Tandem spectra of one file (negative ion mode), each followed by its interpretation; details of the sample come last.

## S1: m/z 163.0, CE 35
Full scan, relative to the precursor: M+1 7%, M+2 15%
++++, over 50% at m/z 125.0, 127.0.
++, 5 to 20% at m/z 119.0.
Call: Ion formula probably C6H3Cl2O-. What was isolated is the M+2 isotope of that ion. RT 43.5 min.

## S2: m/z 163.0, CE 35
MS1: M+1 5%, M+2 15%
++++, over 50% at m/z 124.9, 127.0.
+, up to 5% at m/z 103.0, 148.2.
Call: Ion formula probably C6H3Cl2O-. What was isolated is the M+2 isotope of that ion. RT 43.2 min.

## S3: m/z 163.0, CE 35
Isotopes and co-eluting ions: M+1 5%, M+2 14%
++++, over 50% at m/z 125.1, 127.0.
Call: Ion formula probably C6H3Cl2O-. What was isolated is the M+2 isotope of that ion. RT 43.4 min.

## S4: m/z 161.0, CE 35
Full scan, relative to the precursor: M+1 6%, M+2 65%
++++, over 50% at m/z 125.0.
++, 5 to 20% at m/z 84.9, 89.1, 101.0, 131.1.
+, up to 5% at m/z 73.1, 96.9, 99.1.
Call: Ion formula C6H3Cl2O-; adduct and structure open. This scan alone may not settle the call. RT 43.1 min.

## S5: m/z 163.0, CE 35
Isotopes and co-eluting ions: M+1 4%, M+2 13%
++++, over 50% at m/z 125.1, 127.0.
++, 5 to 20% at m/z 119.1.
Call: Ion formula probably C6H3Cl2O-. What was isolated is the M+2 isotope of that ion. RT 43.6 min.

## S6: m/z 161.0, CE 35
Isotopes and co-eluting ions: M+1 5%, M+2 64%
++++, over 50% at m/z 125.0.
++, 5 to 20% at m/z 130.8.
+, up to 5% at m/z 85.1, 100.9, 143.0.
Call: Ion formula C6H3Cl2O-; adduct and structure open. This scan alone may not settle the call. RT 43.5 min.

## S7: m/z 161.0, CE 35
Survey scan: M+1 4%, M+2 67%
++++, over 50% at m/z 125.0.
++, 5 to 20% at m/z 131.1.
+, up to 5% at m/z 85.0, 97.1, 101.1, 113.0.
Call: Ion formula C6H3Cl2O-; adduct and structure open. This scan alone may not settle the call. RT 43.4 min.

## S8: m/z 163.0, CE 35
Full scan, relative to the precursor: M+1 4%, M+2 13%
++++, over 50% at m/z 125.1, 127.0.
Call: Ion formula probably C6H3Cl2O-. What was isolated is the M+2 isotope of that ion. RT 43.2 min.

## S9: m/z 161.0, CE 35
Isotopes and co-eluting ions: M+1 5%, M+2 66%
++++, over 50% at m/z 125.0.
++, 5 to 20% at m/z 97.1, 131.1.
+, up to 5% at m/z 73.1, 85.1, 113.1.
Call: Ion formula C6H3Cl2O-; adduct and structure open. This scan alone may not settle the call. RT 43.6 min.

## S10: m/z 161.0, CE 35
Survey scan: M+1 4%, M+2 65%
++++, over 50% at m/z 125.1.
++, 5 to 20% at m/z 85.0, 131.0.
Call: Ion formula C6H3Cl2O-; adduct and structure open. This scan alone may not settle the call. RT 43.4 min.

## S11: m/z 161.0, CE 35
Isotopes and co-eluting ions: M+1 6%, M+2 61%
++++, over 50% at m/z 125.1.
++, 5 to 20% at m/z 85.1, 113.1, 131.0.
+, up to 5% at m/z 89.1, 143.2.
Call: Ion formula C6H3Cl2O-; adduct and structure open. This scan alone may not settle the call. RT 43.1 min.

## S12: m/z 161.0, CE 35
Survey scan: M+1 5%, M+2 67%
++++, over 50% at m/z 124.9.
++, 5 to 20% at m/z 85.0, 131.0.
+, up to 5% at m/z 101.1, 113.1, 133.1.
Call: Ion formula C6H3Cl2O-; adduct and structure open. This scan alone may not settle the call. RT 43.6 min.

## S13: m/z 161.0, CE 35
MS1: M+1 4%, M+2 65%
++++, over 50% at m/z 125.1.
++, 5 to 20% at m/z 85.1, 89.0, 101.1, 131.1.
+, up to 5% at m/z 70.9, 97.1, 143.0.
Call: Ion formula C6H3Cl2O-; adduct and structure open. This scan alone may not settle the call. RT 43.2 min.

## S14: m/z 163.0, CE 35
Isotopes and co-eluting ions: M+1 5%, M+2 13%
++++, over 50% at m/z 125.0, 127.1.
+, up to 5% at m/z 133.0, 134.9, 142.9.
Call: Ion formula probably C6H3Cl2O-. What was isolated is the M+2 isotope of that ion. RT 43.5 min.

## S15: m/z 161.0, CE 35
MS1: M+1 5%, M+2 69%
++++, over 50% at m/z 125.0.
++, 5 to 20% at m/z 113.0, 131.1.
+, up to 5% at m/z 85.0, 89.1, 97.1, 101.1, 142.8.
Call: Ion formula C6H3Cl2O-; adduct and structure open. This scan alone may not settle the call. RT 43.4 min.

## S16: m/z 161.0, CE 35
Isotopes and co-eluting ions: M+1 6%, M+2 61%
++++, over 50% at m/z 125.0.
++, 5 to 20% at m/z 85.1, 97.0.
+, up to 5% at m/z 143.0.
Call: Ion formula C6H3Cl2O-; adduct and structure open. This scan alone may not settle the call. RT 43.3 min.

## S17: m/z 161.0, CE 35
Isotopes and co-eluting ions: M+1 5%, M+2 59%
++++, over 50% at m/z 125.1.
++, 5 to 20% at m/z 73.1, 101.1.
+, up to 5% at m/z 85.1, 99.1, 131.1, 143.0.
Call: Ion formula C6H3Cl2O-; adduct and structure open. This scan alone may not settle the call. RT 43.5 min.

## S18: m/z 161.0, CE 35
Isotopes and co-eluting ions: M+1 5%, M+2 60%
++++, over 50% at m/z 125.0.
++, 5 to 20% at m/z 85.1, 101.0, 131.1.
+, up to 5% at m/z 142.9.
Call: Ion formula C6H3Cl2O-; adduct and structure open. This scan alone may not settle the call. RT 43.3 min.

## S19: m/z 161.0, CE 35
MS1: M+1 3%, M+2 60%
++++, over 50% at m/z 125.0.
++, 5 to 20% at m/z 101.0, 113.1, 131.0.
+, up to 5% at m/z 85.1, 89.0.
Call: Ion formula C6H3Cl2O-; adduct and structure open. This scan alone may not settle the call. RT 43.5 min.

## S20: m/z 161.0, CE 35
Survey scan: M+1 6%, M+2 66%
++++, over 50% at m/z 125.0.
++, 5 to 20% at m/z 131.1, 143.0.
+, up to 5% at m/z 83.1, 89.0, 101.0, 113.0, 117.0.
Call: Ion formula C6H3Cl2O-; adduct and structure open. This scan alone may not settle the call. RT 43.2 min.

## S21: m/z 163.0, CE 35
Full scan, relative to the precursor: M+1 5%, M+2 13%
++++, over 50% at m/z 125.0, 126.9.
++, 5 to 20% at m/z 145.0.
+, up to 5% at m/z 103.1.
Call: Reads as inorganic or metal-containing ion. (p = 0.65). RT 43.4 min.

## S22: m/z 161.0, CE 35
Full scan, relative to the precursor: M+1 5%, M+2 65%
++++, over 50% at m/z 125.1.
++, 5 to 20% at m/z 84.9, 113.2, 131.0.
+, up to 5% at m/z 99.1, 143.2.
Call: Ion formula C6H3Cl2O-; adduct and structure open. This scan alone may not settle the call. RT 43.2 min.

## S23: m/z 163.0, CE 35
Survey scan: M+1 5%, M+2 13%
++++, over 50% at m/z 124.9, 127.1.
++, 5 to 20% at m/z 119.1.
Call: Ion formula probably C6H3Cl2O-. What was isolated is the M+2 isotope of that ion. RT 43.3 min.

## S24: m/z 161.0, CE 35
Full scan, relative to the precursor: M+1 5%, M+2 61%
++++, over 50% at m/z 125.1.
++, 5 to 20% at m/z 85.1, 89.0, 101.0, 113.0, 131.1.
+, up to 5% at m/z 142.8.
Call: Ion formula C6H3Cl2O-; adduct and structure open. This scan alone may not settle the call. RT 43.4 min.

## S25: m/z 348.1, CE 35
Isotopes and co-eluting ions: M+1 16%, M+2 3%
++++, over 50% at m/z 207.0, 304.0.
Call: [M-H]- of C16H19N3O4S; a weak lead is Ampicillin, CC1(C)SC2C(NC(=O)C(N)c3ccccc3)C(=O)N2C1C(=O)O or something close to it. This scan alone may not settle the call. (p = 0.56). RT 43.4 min.
Ranked candidates for C16H19N3O4S [M-H]-: 56% Ampicillin, CC1(C)SC2C(NC(=O)C(N)c3ccccc3)C(=O)N2C1C(=O)O; 6% CC1(C)SC2CN(NC(=O)Cc3ccccc3)C(=O)N2C1C(=O)O; 6% Penicillin T, CC1(C)SC2C(NC(=O)Cc3ccc(N)cc3)C(=O)N2C1C(=O)O; 4% cephradine, CC1=C(C(=O)O)N2C(=O)C(NC(=O)C(N)C3=CCC=CC3)C2SC1; 28% other

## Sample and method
Listed for the study as a whole: Jatropha curcas, blank sample
Acquired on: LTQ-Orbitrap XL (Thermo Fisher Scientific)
Sample: isolate: KDRI2022_SE15_JC0002; dev stage: stage 2; tissue: fruit
Title: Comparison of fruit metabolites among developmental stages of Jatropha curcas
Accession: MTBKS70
